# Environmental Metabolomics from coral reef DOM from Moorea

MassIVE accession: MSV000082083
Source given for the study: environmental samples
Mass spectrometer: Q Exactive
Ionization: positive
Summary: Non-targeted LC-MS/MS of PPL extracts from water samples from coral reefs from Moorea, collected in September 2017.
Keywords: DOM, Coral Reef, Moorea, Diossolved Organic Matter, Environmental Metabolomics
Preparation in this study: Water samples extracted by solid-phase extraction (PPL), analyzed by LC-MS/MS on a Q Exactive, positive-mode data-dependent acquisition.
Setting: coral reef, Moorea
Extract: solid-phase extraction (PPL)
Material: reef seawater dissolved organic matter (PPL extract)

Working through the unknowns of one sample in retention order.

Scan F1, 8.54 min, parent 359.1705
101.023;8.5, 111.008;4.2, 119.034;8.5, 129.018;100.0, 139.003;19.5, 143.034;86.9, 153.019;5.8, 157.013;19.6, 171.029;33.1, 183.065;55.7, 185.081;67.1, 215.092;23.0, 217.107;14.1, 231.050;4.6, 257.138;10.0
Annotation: Small ions: 171.029 C7H7O5+, 157.013 C6H5O5+, 143.034 C6H7O4+, 129.018 C5H5O4+, 119.034 C4H7O4+, 101.023 C4H5O3+.

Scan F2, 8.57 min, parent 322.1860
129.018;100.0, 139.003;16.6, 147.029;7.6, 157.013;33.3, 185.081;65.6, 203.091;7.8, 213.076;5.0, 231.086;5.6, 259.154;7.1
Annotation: Small ions: 147.029 C5H7O5+.

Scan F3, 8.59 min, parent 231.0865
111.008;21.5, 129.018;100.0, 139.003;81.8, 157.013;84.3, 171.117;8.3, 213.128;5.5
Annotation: Small ions: 157.013 C6H5O5+, 129.018 C5H5O4+, 111.008 C5H3O3+.

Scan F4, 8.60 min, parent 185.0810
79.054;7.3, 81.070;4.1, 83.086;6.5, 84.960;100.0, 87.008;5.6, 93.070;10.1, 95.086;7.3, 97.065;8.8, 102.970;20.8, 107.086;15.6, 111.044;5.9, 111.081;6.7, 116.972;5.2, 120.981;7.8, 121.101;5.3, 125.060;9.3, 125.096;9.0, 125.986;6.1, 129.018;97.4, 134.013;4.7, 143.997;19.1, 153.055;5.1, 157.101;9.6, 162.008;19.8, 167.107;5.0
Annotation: Small ions: 153.055 C8H9O3+, 129.018 C5H5O4+, 125.096 C8H13O+, 125.060 C7H9O2+, 111.081 C7H11O+, 111.044 C6H7O2+, 107.086 C8H11+, 97.065 C6H9O+, 95.086 C7H11+, 93.070 C7H9+, 87.008 C3H3O3+, 83.086 C6H11+, 79.054 C6H7+.

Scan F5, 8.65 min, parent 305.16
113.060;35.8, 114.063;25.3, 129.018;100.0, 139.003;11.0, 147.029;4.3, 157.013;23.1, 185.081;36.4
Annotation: Small ions: 129.018 C5H5O4+, 113.060 C6H9O2+.

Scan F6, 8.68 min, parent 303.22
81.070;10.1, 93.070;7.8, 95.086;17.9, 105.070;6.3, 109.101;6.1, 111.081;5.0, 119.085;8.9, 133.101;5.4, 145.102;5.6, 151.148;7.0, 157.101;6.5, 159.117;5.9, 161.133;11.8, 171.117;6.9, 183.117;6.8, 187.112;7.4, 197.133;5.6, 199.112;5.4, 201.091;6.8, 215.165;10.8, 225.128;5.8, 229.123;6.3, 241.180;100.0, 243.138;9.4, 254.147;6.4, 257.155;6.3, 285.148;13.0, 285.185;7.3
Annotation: Small ions: 151.148 C11H19+, 111.081 C7H11O+, 109.101 C8H13+, 95.086 C7H11+, 93.070 C7H9+, 81.070 C6H9+.

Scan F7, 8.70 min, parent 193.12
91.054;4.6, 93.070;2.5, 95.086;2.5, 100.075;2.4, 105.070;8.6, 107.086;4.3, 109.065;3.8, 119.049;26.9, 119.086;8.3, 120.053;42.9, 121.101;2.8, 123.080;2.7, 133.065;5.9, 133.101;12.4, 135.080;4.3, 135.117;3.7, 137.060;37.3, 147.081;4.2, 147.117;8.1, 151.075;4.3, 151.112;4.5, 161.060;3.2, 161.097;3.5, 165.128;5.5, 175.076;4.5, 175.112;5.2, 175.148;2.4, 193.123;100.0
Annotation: Small ions: 151.112 C10H15O+, 135.080 C9H11O+, 123.080 C8H11O+, 121.101 C9H13+, 119.086 C9H11+, 100.075 C5H10NO+, 95.086 C7H11+.

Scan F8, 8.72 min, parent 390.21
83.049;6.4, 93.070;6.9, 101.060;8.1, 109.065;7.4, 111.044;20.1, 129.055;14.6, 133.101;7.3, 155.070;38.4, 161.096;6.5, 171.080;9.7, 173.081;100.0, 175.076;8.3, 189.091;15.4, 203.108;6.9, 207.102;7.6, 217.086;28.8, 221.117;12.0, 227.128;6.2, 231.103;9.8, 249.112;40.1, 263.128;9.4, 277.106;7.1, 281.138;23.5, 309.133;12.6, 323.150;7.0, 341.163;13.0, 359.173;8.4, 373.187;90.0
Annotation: Small ions: 173.081 C8H13O4+, 155.070 C8H11O3+, 133.101 C10H13+, 129.055 C6H9O3+, 111.044 C6H7O2+, 109.065 C7H9O+, 101.060 C5H9O2+, 93.070 C7H9+, 83.049 C5H7O+.

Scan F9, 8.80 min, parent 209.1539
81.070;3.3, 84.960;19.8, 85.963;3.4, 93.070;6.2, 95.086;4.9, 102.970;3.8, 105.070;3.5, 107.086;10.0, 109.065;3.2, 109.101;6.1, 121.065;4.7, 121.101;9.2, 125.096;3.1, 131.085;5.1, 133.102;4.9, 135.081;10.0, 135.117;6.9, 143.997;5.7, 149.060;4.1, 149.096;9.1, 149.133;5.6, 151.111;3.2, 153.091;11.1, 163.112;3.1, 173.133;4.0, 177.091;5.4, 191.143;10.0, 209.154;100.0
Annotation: Small ions: 163.112 C11H15O+, 153.091 C9H13O2+, 151.111 C10H15O+, 149.133 C11H17+, 149.096 C10H13O+, 135.117 C10H15+, 135.081 C9H11O+, 133.102 C10H13+, 125.096 C8H13O+, 121.101 C9H13+, 121.065 C8H9O+, 109.101 C8H13+, 109.065 C7H9O+, 107.086 C8H11+, 105.070 C8H9+, 95.086 C7H11+, 93.070 C7H9+, 81.070 C6H9+.

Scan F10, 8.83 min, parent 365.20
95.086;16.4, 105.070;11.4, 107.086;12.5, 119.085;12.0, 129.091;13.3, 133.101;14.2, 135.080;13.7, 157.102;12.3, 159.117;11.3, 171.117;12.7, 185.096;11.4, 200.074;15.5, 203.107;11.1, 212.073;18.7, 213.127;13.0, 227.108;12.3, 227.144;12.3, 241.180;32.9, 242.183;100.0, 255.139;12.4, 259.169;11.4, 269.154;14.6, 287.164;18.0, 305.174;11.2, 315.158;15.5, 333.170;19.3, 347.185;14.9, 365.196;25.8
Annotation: Small ions: 171.117 C13H15+, 159.117 C12H15+, 157.102 C12H13+, 135.080 C9H11O+, 133.101 C10H13+, 129.091 C7H13O2+, 119.085 C9H11+, 107.086 C8H11+, 105.070 C8H9+, 95.086 C7H11+.

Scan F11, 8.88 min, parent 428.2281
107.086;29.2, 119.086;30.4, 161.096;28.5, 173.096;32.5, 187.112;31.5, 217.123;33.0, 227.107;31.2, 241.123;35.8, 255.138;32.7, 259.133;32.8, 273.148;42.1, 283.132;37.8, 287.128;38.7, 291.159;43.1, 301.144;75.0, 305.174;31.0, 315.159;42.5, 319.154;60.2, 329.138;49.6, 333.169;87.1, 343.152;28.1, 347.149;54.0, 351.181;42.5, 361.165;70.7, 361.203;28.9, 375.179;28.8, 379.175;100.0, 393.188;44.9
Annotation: Small ions: 119.086 C9H11+, 107.086 C8H11+.

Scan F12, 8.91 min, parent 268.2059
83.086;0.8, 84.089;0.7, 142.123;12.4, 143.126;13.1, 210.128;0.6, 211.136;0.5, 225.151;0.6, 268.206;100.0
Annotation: Small ions: 83.086 C6H11+.

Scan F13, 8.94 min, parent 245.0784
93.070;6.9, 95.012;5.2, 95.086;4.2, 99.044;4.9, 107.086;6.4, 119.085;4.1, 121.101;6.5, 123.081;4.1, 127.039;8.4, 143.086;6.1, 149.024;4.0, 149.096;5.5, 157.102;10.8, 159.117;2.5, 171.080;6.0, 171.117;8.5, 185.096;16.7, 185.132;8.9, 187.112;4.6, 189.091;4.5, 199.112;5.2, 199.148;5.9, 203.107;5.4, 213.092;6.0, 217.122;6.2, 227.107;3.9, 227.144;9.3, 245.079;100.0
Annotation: Small ions: 149.096 C10H13O+, 143.086 C11H11+, 127.039 C6H7O3+, 123.081 C8H11O+, 121.101 C9H13+, 119.085 C9H11+, 107.086 C8H11+, 99.044 C5H7O2+, 95.086 C7H11+, 95.012 C5H3O2+, 93.070 C7H9+.

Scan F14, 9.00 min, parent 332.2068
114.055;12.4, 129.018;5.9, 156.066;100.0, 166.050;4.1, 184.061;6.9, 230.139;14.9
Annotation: Small ions: 156.066 C7H10NO3+, 129.018 C5H5O4+, 114.055 C5H8NO2+.

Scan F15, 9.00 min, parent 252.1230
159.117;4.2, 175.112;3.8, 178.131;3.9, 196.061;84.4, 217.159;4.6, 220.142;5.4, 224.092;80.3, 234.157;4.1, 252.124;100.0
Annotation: No confident match or formula.

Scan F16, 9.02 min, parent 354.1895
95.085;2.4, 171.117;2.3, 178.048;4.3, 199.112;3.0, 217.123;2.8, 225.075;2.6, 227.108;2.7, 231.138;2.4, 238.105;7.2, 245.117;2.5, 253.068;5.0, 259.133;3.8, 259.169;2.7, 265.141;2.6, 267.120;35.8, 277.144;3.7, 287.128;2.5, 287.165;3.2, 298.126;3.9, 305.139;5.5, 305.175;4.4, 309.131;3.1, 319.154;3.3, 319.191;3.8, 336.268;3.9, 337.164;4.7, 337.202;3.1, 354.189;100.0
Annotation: Small ions: 171.117 C13H15+, 95.085 C7H11+.

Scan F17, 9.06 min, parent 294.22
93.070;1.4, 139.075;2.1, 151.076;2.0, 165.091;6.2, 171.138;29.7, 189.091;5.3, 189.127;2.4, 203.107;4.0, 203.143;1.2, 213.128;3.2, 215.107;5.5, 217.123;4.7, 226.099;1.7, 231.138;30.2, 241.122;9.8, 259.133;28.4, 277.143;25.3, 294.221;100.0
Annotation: No annotation.

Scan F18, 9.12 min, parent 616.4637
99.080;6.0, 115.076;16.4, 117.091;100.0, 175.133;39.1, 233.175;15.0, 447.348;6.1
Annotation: Small ions: 117.091 C6H13O2+, 115.076 C6H11O2+, 99.080 C6H11O+.

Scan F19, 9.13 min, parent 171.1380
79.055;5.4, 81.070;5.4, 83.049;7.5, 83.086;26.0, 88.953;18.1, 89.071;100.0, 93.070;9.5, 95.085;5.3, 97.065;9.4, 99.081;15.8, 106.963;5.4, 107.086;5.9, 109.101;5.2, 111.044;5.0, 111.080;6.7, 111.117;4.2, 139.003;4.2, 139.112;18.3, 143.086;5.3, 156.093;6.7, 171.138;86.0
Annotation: Small ions: 139.112 C9H15O+, 111.080 C7H11O+, 109.101 C8H13+, 99.081 C6H11O+, 97.065 C6H9O+, 95.085 C7H11+, 83.086 C6H11+, 83.049 C5H7O+, 81.070 C6H9+.
